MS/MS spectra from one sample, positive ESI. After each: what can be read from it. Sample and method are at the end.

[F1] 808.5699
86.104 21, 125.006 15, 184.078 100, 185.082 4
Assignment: [M+H]+ of C42H82NO11P; probably CCCCCCCCCCCCCCCC(=O)OCC(COP(=O)([O-])OCC[N+](C)(C)C)OC(=O)CCCCCCCC1OOC(CCCCCCCC)O1 or a near isomer. Likely class: Glycerophospholipids. Retention 292 s.
Peaks: 184.078: C12H10NO+
Candidates for C42H82NO11P [M+H]+, with the chance of each: CCCCCCCCCCCCCCCC(=O)OCC(COP(=O)([O-])OCC[N+](C)(C)C)OC(=O)CCCCCCCC1OOC(CCCCCCCC)O1 70%; other 30%

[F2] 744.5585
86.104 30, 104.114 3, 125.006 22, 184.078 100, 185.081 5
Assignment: Likely formula C41H78NO8P ([M+H]+, ion C41H79NO8P+). Likely class: Glycerophospholipids. This scan alone may not settle the call. Retention 304 s.
Peaks: 184.078: C12H10NO+

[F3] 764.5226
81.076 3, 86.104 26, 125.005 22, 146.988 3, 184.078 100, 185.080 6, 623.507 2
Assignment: Likely formula C43H74NO8P ([M+H]+, ion C43H75NO8P+). This scan alone may not settle the call. Retention 309 s.
Peaks: 184.078: C12H10NO+

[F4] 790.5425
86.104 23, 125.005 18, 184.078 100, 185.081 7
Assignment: Best ion formula, uncertain: C45H77NO8P+. Retention 313 s.
Peaks: 184.078: C12H10NO+

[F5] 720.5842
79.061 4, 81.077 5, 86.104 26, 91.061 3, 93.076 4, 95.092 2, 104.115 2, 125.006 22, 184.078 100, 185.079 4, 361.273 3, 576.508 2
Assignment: Likely formula C40H82NO7P ([M+H]+, ion C40H83NO7P+). Retention 329 s.
Peaks: 184.078: C12H10NO+

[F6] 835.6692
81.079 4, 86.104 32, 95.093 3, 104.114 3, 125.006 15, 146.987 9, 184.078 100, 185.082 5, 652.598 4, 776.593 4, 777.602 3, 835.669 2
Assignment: Likely formula C49H91N2O6P ([M+H]+, ion C49H92N2O6P+). Likely class: Sphingolipids. Retention 334 s.
Peaks: 184.078: C12H10NO+; 835.669: C49H92N2O6P+ precursor

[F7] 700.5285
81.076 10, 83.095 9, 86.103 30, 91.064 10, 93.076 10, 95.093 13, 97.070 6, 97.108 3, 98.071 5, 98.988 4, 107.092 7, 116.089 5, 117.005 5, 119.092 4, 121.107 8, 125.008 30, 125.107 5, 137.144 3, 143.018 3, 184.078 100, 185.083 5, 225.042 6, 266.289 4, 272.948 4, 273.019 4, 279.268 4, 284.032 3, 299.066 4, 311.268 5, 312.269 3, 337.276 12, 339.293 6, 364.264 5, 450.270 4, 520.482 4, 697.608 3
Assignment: Best ion formula, uncertain: C39H75NO7P+. Much of the strong signal is not assigned to this ion. Retention 343 s.

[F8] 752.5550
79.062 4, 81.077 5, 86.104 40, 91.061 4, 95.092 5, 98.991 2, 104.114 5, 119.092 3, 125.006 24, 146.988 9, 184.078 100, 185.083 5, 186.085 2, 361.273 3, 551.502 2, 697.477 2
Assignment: Best ion formula, uncertain: C43H79NO7P+. Likely class: Glycerophospholipids. Retention 344 s.
Peaks: 184.078: C12H10NO+

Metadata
Species: Mus musculus
Instrument: impact
This injection: treatment: Leishmania major infection; material: ear tissue, lesion-adjacent edge or matched edge; time: 8 weeks post-infection; extract: organic (dichloromethane:methanol 3:1)
Project: Leishmania major ear infection Apr 2017
Accession: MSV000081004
